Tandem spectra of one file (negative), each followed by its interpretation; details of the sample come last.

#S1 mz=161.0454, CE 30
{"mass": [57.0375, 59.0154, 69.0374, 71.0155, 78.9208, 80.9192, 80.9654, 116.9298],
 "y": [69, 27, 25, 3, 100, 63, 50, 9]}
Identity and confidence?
Ion formula C6H9O5-; adduct and structure open. A better scan would help confirm this. Some main peaks are unassigned, so the spectrum may be mixed. It comes off at 59 s.

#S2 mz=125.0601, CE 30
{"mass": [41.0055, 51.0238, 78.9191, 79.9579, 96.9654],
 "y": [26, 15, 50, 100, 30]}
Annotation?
Ion formula probably C7H9O2-. Some main peaks are unassigned, so the spectrum may be mixed. It comes off at 59 s.

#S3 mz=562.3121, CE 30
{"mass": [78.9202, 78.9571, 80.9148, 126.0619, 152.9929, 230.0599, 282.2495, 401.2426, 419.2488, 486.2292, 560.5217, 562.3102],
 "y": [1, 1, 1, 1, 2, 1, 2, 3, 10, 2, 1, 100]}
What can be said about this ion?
Ion formula probably C27H49NO9P-. A better scan would help confirm this. It comes off at 59 s.

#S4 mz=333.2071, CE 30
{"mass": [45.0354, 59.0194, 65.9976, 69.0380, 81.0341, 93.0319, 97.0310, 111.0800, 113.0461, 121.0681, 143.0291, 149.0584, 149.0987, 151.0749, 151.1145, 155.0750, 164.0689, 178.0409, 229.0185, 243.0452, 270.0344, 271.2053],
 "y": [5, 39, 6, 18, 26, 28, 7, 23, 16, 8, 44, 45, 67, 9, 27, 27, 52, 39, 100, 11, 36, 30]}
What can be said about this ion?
Ion formula C20H29O4-; adduct and structure open. A better scan would help confirm this. Some main peaks are unassigned, so the spectrum may be mixed. It comes off at 57 s.

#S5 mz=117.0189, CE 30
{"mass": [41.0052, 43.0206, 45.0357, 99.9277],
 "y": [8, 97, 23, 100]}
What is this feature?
Ion C4H5O4-, likely [M-H]- of C4H6O4; structure open. It comes off at 58 s.
Candidates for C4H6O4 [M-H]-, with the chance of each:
2-ethoxy-2-oxoacetic acid, CCOC(=O)C(=O)O 0.36
other 0.64
Peak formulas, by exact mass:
45.0357 C2H5O- (C2O3 lost)
43.0206 C2H3O- (C2H2O3 lost)

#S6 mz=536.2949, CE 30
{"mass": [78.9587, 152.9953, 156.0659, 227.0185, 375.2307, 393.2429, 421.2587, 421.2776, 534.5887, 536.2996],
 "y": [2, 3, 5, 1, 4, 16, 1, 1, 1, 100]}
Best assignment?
Ion C25H47NO9P-, likely [M-H]- of C25H48NO9P; structure open. It comes off at 58 s.
Peak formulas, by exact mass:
536.2996 C25H47NO9P- (precursor)
421.2587 C24H37O6-
393.2429 C19H38O6P-
375.2307 C19H36O5P-
156.0659 C7H10NO3-
152.9953 C3H6O5P-
78.9587 O3P-

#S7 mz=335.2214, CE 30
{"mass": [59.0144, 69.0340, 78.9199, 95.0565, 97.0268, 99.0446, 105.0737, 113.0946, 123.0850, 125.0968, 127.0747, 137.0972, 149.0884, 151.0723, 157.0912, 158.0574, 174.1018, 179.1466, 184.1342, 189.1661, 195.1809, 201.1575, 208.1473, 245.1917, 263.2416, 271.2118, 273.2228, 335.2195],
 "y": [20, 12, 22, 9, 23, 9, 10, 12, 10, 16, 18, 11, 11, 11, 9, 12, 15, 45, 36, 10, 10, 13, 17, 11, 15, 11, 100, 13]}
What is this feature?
Ion formula probably C20H31O4-. It comes off at 58 s.

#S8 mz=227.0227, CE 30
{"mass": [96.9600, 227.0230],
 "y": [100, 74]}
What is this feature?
Ion C6H11O7S-, likely [M-H]- of C6H12O7S; structure open. It comes off at 60 s.
Peak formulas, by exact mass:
227.0230 C6H11O7S- (precursor)
96.9600 HO4S-

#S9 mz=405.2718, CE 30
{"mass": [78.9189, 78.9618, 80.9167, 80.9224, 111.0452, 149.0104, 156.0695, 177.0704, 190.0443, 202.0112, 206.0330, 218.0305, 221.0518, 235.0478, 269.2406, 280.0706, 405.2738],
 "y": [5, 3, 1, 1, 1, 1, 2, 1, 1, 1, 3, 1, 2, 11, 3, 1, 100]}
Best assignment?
Ion formula probably C21H42O5P-. A better scan would help confirm this. It comes off at 58 s.

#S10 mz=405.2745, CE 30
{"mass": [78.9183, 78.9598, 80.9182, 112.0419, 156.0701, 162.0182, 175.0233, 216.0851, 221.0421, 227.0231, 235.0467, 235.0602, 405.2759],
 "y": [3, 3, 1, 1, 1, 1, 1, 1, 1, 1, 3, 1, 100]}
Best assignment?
Ion formula probably C21H42O5P-. A better scan would help confirm this. It comes off at 58 s.

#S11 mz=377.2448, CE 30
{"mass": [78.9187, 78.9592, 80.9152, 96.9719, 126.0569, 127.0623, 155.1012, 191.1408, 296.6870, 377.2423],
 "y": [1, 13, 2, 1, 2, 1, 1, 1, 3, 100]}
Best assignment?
Ion C19H38O5P-, likely [M-H]- of C19H39O5P; structure open. A better scan would help confirm this. It comes off at 59 s.
Candidates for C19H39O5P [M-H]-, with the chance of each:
CCCCCCCCCCCCCCCCOCC1COP(=O)(O)O1 0.11
other 0.89
Peak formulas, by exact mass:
377.2423 C19H38O5P- (precursor)
78.9592 O3P-

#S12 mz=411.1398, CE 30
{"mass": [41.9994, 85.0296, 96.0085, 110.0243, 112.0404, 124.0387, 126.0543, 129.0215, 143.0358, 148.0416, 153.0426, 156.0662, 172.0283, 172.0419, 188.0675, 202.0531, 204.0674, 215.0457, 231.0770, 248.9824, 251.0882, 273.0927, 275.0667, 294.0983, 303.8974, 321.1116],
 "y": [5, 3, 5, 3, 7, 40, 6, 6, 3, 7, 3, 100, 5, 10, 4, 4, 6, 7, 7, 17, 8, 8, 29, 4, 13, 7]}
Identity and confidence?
Formula candidates: C18H23N2O9-, score 0.26. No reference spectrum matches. It comes off at 57 s.

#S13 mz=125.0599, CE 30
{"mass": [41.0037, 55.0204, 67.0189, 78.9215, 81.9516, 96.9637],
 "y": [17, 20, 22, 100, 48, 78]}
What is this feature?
Ion formula probably C7H9O2-. Some main peaks are unassigned, so the spectrum may be mixed. It comes off at 58 s.

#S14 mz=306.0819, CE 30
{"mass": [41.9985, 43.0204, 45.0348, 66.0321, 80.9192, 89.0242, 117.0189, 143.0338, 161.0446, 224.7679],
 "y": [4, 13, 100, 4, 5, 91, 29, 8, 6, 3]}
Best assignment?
Ion formula probably C11H16NO9-. It comes off at 58 s.
Peak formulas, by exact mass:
161.0446 C6H9O5-
143.0338 C6H7O4-
117.0189 C4H5O4-
89.0242 C3H5O3-
45.0348 C2H5O-
43.0204 C2H3O-

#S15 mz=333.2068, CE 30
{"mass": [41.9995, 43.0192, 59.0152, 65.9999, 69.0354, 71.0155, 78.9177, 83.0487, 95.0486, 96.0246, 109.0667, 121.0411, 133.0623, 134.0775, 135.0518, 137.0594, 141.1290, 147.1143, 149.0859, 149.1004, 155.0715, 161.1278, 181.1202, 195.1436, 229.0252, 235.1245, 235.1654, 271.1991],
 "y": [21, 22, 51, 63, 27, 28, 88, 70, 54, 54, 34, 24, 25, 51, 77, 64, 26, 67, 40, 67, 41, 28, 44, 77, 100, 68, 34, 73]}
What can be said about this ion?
Ion formula probably C20H29O4-. Some main peaks are unassigned, so the spectrum may be mixed. It comes off at 59 s.

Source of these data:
Organism listed for the study: Galaxea fascicularis, Clavularia inflata
Instrument: ABI Sciex 6600 TripleTOF
Study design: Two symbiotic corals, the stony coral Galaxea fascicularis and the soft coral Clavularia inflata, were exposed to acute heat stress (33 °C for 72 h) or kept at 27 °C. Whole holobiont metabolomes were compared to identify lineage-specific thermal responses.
Sample: time: 72 h; material: whole coral holobiont; method: HILIC, negative mode; treatment: control (27 °C); chromatography: HILIC; ACQUITY UPLC BEH Amide (100 x 2.1mm,1.7um)
Title: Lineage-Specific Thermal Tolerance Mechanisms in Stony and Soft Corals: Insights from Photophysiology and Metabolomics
